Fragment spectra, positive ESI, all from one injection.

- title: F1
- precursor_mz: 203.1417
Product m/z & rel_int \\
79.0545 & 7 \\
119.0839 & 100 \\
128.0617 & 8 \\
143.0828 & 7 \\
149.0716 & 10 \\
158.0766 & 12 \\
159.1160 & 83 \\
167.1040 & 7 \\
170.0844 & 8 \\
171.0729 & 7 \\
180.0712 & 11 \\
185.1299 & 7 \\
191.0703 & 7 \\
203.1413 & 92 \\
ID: Tentative composition C14H19O+. This scan alone may not settle the call. Retention time: 2.8 min.

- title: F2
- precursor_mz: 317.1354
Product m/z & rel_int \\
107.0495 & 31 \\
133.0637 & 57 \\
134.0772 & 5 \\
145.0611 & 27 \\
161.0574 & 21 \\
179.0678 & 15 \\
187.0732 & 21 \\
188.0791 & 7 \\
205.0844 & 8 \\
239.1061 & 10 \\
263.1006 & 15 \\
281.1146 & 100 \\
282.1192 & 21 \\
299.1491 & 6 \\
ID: Neutral losses: 2 H2O to 281.1146. Fragments with one fitting formula: 107.0495 C7H7O+. No confident formula. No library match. Retention time: 3.1 min.

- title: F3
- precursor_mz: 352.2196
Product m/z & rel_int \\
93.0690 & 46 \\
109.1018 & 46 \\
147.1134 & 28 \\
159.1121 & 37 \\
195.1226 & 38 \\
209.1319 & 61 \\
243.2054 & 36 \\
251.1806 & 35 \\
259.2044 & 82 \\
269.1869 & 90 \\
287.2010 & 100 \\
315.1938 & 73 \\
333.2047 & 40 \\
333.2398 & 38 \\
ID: Fragments with one fitting formula: 109.1018 C8H13+, 93.0690 C7H9+. No confident formula. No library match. Retention time: 3.7 min.

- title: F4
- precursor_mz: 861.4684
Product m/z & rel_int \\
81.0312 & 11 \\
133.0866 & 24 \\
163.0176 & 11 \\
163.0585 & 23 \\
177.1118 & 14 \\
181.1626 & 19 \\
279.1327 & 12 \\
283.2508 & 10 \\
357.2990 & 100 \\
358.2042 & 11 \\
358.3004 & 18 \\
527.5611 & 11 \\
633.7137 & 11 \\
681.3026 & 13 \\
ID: Fragments with one fitting formula: 133.0866 C6H13O3+. Commonly read as 133.0866 (polyethylene glycol unit), though other structures fit. No confident formula. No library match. Retention time: 5.5 min.

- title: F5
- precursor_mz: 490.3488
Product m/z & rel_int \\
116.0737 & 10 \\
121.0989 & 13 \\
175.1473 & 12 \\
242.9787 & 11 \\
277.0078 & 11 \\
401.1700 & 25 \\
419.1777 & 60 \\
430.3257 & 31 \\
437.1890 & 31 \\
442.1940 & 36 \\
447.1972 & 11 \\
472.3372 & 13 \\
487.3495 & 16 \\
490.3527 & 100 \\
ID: Tentative composition C27H49NNaO5+. Another ion of the same compound would help confirm this. Much of the strong signal is not assigned to this ion. Retention time: 5.5 min.

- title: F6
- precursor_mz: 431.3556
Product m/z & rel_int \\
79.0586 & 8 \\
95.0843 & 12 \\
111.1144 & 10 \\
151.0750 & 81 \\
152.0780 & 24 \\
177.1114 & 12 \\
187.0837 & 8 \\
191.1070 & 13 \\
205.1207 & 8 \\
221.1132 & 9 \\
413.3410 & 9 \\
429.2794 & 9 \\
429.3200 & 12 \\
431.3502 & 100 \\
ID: No confident formula. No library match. Retention time: 6.7 min.

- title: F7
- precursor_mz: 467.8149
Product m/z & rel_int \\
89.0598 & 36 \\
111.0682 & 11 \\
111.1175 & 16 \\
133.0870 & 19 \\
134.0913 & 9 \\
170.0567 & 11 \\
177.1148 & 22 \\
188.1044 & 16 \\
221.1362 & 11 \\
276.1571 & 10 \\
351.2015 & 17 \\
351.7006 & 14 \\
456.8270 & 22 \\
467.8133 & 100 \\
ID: Fragments with one fitting formula: 111.1175 C8H15+, 89.0598 C4H9O2+. Commonly read as 89.0598 (polyethylene glycol unit), though other structures fit. No confident formula. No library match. Retention time: 7.4 min.

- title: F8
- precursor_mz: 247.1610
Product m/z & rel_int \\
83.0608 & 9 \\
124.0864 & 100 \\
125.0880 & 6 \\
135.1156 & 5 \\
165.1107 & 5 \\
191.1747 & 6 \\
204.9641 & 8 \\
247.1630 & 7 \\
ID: The ion at 124.0864 would be the monomer if this is a proton-bound dimer. Fragments with one fitting formula: 83.0608 C4H7N2+. No confident formula. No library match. Retention time: 7.7 min.

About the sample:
Species: Homo sapiens
Instrument: maXis impact HD
Study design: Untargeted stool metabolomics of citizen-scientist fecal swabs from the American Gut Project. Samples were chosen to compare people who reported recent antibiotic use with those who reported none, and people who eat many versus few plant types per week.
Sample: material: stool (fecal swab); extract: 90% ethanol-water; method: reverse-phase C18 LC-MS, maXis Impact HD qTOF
Dataset: American Gut Phase 1 - Metabolomics
MassIVE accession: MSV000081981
